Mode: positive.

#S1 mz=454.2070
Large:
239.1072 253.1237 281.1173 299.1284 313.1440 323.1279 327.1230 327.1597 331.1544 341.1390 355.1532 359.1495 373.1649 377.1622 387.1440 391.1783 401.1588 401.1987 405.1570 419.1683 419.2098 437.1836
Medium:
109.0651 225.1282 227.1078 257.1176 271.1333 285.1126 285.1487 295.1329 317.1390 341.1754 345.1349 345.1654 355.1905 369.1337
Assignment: Main product ions: 401.1588 C22H25O7+, 373.1649 C21H25O6+, 359.1495 C20H23O6+, 341.1390 C20H21O5+. Likely formula C22H28O9 ([M+NH4]+, ion C22H32NO9+). Elutes at 367 s.

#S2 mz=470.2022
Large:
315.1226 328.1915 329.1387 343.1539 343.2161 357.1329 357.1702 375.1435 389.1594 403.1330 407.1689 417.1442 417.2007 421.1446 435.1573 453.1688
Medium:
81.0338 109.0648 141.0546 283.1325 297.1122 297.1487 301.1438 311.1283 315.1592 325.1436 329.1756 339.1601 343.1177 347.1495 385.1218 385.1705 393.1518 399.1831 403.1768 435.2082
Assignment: Fragment formulas: 407.1689 C21H27O8+, 389.1594 C21H25O7+, 375.1435 C20H23O7+, 357.1329 C20H21O6+, 329.1387 C19H21O5+, 328.1915 C20H26NO3+. Ion formula probably C22H32NO10+. Elutes at 371 s.

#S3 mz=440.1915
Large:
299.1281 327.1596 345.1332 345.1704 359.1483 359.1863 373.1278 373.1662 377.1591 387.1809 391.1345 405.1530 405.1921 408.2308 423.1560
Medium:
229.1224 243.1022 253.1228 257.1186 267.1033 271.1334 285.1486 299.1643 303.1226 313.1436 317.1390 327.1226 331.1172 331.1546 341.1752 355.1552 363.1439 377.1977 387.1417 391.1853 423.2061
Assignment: Assigned ions: 377.1591 C20H25O7+, 373.1278 C20H21O7+, 359.1483 C20H23O6+, 345.1704 C20H25O5+, 345.1332 C19H21O6+, 327.1596 C20H23O4+. Likely formula C21H26O9 ([M+NH4]+, ion C21H30NO9+). Elutes at 384 s.

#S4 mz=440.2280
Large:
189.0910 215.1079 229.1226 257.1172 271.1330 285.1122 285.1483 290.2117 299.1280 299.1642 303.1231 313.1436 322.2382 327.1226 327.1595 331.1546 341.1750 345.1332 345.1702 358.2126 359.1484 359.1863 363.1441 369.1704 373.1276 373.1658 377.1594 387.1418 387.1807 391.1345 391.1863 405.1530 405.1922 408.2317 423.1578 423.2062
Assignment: Neutral losses: H2O + NH3 to 405.1922. Fragments: 405.1922 C22H29O7+, 290.2117 C18H28NO2+. Ion formula C22H34NO8+; adduct and structure open. Elutes at 381 s.

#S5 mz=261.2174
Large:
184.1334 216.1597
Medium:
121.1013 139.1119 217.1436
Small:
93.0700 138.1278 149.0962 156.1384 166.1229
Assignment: Neutral losses: C2H7N to 216.1597. By mass alone: 139.1119 C9H15O+. Formula candidates: C13H29N2O3+ 0.35. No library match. Elutes at 386 s.

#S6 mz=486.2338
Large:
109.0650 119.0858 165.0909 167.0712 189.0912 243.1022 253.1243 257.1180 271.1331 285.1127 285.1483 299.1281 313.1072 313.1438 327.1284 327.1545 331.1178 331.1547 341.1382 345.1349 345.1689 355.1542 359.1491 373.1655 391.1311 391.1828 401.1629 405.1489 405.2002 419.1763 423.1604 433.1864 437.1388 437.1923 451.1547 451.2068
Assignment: Fragment formulas: 433.1864 C23H29O8+, 373.1655 C21H25O6+, 359.1491 C20H23O6+, 355.1542 C21H23O5+. Ion formula C23H36NO10+; adduct and structure open. Elutes at 382 s.

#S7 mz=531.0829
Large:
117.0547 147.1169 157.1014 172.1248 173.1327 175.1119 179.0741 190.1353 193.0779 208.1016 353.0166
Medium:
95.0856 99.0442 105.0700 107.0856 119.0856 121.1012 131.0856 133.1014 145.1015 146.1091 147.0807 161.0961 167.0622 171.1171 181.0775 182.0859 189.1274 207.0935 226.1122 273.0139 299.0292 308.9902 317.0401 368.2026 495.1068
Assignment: Neutral losses: HCl to 495.1068. By mass alone: 173.1327 C13H17+, 157.1014 C12H13+, 147.1169 C11H15+, 131.0856 C10H11+, 117.0547 C5H9O3+. No formula scored well. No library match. Elutes at 387 s.

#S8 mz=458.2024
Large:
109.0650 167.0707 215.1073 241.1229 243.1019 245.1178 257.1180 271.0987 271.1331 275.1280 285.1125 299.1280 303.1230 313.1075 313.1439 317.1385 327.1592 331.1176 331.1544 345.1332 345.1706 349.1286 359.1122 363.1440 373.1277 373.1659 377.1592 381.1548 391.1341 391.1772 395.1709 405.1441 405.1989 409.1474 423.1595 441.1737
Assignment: Ion formula C21H32NO10+; adduct and structure open. Elutes at 385 s.

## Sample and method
Source given for the study: Ocean Environmental Samples
Mass spectrometer: Q Exactive
Method: Q Exactive LC-MS
Study: 220420 PlumesBlooms EnvMetabOrbi
Keywords: Ocean
Accession: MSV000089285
